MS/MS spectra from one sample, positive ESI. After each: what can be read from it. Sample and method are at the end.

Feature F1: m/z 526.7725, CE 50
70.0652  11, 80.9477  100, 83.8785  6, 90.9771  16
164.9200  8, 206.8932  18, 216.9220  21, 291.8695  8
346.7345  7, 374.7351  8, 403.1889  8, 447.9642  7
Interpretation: Likely inorganic or metal-containing ion. Confidence 0.80. RT = 8.4 min

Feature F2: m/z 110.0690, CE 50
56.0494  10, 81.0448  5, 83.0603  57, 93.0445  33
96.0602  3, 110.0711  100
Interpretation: C5H8N3+; most likely C5H7N3 as [M+H]+. No structure assigned. Confidence 0.85. The spectrum may be mixed. RT = 8.8 min.
Annotated peaks: 110.0711 = C5H8N3+ (precursor) | 93.0445 = C5H5N2+ | 83.0603 = C4H7N2+ | 81.0448 = C4H5N2+ | 56.0494 = C3H6N+

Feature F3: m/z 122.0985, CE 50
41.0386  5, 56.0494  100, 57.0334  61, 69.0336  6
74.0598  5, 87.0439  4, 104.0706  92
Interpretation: No confident match or formula. The spectrum may be mixed. RT = 9.0 min

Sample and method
Mass spectrometer: Thermo Orbitrap Exploris 240
This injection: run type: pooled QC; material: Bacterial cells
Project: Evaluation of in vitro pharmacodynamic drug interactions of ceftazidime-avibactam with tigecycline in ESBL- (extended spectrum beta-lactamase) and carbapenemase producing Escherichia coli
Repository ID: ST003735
